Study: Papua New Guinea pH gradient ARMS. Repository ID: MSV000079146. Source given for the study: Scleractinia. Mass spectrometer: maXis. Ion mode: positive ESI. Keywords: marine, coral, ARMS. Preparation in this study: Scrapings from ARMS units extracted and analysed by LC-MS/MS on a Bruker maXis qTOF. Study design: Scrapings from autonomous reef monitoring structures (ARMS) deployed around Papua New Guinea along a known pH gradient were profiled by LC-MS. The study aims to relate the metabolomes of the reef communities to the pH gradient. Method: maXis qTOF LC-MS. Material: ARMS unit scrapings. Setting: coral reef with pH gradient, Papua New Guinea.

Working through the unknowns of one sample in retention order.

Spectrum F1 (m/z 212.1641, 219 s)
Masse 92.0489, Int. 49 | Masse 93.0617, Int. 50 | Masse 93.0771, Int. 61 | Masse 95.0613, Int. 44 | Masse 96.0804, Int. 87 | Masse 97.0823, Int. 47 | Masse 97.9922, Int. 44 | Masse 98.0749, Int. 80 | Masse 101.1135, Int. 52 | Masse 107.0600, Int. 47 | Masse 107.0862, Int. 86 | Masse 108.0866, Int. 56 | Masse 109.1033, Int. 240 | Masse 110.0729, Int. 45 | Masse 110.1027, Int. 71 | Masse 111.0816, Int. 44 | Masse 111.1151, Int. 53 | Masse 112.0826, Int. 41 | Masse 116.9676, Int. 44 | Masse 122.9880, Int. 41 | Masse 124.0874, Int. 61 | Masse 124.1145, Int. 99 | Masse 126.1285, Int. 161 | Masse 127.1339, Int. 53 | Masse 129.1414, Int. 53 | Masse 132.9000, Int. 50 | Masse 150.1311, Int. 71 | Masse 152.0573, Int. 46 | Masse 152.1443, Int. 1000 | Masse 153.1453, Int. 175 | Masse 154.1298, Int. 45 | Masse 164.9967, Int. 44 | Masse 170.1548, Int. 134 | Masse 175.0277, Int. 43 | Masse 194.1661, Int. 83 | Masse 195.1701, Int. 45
Ion formula probably C12H22NO2+.
Fragment ions: 92.0489: C6H6N+ | 96.0804: C6H10N+ | 107.0862: C8H11+ | 111.0816: C7H11O+ | 111.1151: C8H15+ | 126.1285: C8H16N+ (C4H6O2 lost) | 152.1443: C10H18N+ (C2H4O2 lost) | 170.1548: C10H20NO+ (C2H2O lost)

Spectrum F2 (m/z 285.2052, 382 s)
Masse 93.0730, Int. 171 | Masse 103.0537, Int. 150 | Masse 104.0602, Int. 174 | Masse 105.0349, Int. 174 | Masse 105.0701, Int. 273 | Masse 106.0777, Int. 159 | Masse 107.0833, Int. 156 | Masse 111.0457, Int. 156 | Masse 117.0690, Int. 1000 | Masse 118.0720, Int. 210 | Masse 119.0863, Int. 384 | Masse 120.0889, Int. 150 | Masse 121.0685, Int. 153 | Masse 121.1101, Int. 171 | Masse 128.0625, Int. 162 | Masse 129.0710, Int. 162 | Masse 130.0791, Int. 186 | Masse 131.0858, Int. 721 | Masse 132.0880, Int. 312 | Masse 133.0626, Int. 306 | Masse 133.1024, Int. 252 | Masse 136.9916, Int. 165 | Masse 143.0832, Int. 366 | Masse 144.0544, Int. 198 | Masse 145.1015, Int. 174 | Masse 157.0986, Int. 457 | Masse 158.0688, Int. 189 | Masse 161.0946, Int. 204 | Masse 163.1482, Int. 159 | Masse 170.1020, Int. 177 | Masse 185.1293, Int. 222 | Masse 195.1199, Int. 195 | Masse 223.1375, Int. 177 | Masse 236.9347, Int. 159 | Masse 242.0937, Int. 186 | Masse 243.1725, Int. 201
Ion formula probably C16H29O4+.
Fragment ions: 103.0537: C8H7+ | 105.0349: C7H5O+ | 105.0701: C8H9+ | 107.0833: C8H11+ | 117.0690: C9H9+ | 119.0863: C9H11+ | 129.0710: C10H9+ | 131.0858: C10H11+ | 133.0626: C9H9O+ | 133.1024: C10H13+ | 143.0832: C11H11+ | 145.1015: C11H13+ | 163.1482: C12H19+

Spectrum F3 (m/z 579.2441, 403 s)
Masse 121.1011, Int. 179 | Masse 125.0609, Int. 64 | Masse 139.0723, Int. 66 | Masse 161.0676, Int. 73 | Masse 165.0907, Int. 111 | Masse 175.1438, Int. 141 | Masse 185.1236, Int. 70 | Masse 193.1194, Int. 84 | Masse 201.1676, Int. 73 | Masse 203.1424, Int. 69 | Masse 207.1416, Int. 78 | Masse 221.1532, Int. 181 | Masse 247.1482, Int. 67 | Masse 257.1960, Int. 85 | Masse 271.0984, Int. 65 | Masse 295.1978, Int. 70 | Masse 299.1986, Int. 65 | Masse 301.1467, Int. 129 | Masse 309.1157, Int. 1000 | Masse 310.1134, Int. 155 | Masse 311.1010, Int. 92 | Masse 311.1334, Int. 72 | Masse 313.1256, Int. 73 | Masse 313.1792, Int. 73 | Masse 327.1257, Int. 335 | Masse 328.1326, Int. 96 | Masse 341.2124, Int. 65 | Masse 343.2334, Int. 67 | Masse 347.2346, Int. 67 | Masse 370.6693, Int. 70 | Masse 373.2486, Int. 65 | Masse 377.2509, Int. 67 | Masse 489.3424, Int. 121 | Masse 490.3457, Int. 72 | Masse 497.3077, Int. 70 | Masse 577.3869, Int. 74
Ion formula probably C29H39O12+.
Fragment ions: 121.1011: C9H13+ | 125.0609: C7H9O2+ | 165.0907: C10H13O2+ | 203.1424: C14H19O+ | 221.1532: C14H21O2+ | 247.1482: C19H19+ | 299.1986: C20H27O2+ | 301.1467: C11H25O9+ | 309.1157: C12H21O9+ | 311.1334: C12H23O9+ | 313.1256: C15H21O7+ | 313.1792: C20H25O3+ | 327.1257: C12H23O10+ | 347.2346: C25H31O+

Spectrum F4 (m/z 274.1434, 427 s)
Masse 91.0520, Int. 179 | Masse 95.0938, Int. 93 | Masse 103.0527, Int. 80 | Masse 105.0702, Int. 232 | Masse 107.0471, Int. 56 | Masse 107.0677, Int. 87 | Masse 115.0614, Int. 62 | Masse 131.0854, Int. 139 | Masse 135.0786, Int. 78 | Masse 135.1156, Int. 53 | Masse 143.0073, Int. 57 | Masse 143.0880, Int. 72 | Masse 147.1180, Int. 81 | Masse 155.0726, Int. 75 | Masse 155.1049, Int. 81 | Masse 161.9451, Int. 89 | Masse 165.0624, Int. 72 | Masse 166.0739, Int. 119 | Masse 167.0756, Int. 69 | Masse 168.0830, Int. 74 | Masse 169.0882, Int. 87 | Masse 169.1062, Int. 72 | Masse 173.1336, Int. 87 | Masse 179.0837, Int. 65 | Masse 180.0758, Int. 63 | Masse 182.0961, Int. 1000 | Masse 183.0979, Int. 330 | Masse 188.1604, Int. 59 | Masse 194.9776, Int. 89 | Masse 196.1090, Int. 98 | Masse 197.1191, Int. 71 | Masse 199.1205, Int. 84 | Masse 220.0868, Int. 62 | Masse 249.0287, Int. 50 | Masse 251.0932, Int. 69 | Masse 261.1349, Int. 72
Ion formula probably C16H20NO3+.
Possible structures for C16H19NO3 [M+H]+ (probability): Prodolic acid, CCCC1(CC(=O)O)OCCc2c1[nH]c1ccccc21: 0.15 | alpha-Erythroidine, COC1C=CC2=CCN3CCC4COC(=O)C=C4C23C1: 0.04 | COC(=O)C12CC=CC(OC)N1C2c1ccc(C)cc1: 0.03 | COC(=O)c1ccc(-n2c(C)cc(CO)c2C)c(C)c1: 0.03 | other: 0.75
Fragment ions: 103.0527: C8H7+ | 105.0702: C8H9+ | 107.0471: C7H7O+ | 131.0854: C10H11+ | 135.0786: C9H11O+ | 135.1156: C10H15+ | 147.1180: C11H15+ | 155.1049: C9H15O2+ | 173.1336: C13H17+ | 179.0837: C14H11+ (C2H9NO3 lost) | 182.0961: C13H12N+ (C3H8O3 lost)

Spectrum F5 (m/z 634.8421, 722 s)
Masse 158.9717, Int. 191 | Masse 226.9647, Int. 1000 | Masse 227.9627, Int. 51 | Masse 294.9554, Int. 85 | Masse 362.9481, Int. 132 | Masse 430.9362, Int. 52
Likely inorganic or metal-containing ion.

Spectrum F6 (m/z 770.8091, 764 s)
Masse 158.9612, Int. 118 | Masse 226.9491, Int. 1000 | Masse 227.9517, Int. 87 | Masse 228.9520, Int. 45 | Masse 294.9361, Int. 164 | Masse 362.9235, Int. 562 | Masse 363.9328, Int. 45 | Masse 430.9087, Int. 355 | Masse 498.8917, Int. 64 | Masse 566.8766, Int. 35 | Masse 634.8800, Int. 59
Likely salt cluster ion: C9H11O22PNa10K+.
